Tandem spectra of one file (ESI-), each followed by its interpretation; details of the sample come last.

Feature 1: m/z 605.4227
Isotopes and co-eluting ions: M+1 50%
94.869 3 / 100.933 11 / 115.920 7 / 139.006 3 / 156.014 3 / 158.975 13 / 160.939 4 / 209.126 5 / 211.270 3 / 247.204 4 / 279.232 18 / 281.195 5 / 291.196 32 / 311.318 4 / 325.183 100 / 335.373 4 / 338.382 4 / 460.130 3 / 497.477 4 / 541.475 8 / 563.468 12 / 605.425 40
No confident formula. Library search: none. RT 2.7 min. Energy setting: 35.

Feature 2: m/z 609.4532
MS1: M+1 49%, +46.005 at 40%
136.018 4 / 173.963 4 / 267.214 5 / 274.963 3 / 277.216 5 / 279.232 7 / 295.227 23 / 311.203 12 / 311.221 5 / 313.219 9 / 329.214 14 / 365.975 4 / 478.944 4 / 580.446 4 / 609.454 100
Tentative formulas, best first: C36H65O5S- (score 0.76, explains 68%). Under C36H65O5S-: peaks explained: 329.214 C18H33O3S-, 313.219 C18H33O2S-, 311.221 C18H31O4-, 311.203 C18H31O2S-, 295.227 C18H31O3-, 279.232 C18H31O2-, 277.216 C18H29O2-, 267.214 C17H31S-. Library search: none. RT 2.7 min. Energy setting: 35.

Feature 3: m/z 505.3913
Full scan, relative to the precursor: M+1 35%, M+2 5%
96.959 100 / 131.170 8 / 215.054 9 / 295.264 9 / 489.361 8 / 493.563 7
Tentative formulas, best first: C28H57O5S- (score 0.43, explains 65%). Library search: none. RT 2.7 min. Energy setting: 35.

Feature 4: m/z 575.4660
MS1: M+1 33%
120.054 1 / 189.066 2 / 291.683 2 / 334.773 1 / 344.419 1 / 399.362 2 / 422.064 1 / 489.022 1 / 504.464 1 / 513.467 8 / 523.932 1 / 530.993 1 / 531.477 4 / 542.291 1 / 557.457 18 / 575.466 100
Ion formula probably C36H63O5-. RT 2.7 min. Energy setting: 35.

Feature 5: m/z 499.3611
93.972 12 / 363.362 63 [C25H47O- loss of C3H4O6] / 407.351 41 [C26H47O3- loss of C2H4O4] / 409.259 13 / 415.107 12 / 425.362 100 [C26H49O4- loss of C2H2O3] / 453.334 20
Ion formula probably C28H51O7-. The spectrum may be mixed. RT 2.7 min. Energy setting: 35.

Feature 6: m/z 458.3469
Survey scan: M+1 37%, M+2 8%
100.933 13 / 158.975 8 / 224.165 100 [C13H22NO2-] / 239.787 7 / 277.276 6 / 389.703 8
Ion formula probably C25H48NO6-. This scan alone may not settle the call. (p = 0.88). RT 2.7 min. Energy setting: 35.

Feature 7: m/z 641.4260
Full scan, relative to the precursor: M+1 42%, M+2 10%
171.102 10 [C9H15O3-] / 187.098 5 / 255.231 5 [C16H31O2-] / 267.214 97 [C17H31S-] / 277.217 11 [C18H29O2-] / 279.232 9 [C18H31O2-] / 293.211 22 [C18H29O3-] / 295.226 17 [C18H31O3-] / 309.188 7 [C18H29O2S-] / 311.204 100 [C18H31O2S-] / 313.219 25 [C18H33O2S-] / 327.199 39 [C18H31O3S-] / 329.214 43 [C18H33O3S-] / 345.191 12 [C18H33O2S2-] / 361.186 12 [C18H33O3S2-] / 455.351 8 / 456.355 26 / 463.272 13 / 505.320 13 / 505.392 20 / 595.368 14 / 641.427 65 [precursor]
Ion formula probably C36H65O5S2-. (p = 0.71). RT 2.7 min. Energy setting: 35.

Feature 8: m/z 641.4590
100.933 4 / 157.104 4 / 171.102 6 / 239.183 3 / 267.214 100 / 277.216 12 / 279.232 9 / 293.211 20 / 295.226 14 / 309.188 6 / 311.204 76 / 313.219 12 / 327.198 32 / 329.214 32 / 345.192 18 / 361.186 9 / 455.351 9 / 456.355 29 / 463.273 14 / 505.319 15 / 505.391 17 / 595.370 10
Ion formula probably C36H65O9-. This scan alone may not settle the call. RT 2.7 min. Energy setting: 35.

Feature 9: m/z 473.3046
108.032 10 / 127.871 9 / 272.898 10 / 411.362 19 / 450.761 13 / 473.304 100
The ion is C32H41O3-. This scan alone may not settle the call. The spectrum may be mixed. RT 2.8 min. Energy setting: 35.

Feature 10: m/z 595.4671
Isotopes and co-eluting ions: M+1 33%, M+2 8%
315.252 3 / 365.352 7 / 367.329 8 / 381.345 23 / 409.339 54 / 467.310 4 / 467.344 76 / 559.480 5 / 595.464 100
Ion formula probably C34H63N2O6-. This scan alone may not settle the call. RT 2.8 min. Energy setting: 35.

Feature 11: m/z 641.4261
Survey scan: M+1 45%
157.105 4 [C9H17S-] / 267.214 100 [C17H31S-] / 277.216 9 [C18H29O2-] / 279.231 9 [C18H31O2-] / 293.211 27 [C18H29O3-] / 295.227 23 [C18H31O3-] / 309.188 9 [C18H29O2S-] / 311.204 98 [C18H31O2S-] / 313.219 23 [C18H33O2S-] / 327.198 42 [C18H31O3S-] / 329.214 51 [C18H33O3S-] / 345.191 23 [C18H33O2S2-] / 346.048 4 / 361.186 16 [C18H33O3S2-] / 372.967 4 / 455.351 8 / 456.355 43 / 463.272 29 / 505.319 24 / 505.392 15 [C28H57O5S- loss of C8H8S] / 595.369 21 / 641.425 66 [precursor]
Ion formula probably C36H65O5S2-. (p = 0.71). RT 2.8 min. Energy setting: 35.

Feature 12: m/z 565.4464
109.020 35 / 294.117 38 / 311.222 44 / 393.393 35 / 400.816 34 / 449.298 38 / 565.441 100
Ion formula probably C34H61O6-. This scan alone may not settle the call. RT 2.8 min. Energy setting: 35.

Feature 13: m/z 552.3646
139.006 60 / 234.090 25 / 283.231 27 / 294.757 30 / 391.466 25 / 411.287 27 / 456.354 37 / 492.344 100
Ion formula probably C27H55NO8P-. RT 2.8 min. Energy setting: 35.

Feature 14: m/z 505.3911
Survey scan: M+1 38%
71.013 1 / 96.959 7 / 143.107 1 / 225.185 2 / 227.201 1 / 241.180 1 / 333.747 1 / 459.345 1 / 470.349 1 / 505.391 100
Tentative formulas, best first: C28H57O5S- (score 0.46, explains 77%). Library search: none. RT 2.8 min. Energy setting: 35.

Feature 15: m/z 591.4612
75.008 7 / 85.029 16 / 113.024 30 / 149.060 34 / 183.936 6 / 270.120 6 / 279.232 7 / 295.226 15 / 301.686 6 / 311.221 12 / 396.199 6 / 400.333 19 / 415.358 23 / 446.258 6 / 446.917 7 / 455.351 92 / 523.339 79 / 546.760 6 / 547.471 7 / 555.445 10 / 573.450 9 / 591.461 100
Ion formula probably C36H63O6-. This scan alone may not settle the call. The spectrum may be mixed. RT 2.8 min. Energy setting: 35.

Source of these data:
Organism or sample type: Homo sapiens
Instrument: Obitrap ID-X Tribrid
Sample: method: HILIC, negative ESI, metabolomics; decomposition stage: Skeletonised; clinical group: deceased body donor; material: tibial bone; time: 872 days post-mortem
Title: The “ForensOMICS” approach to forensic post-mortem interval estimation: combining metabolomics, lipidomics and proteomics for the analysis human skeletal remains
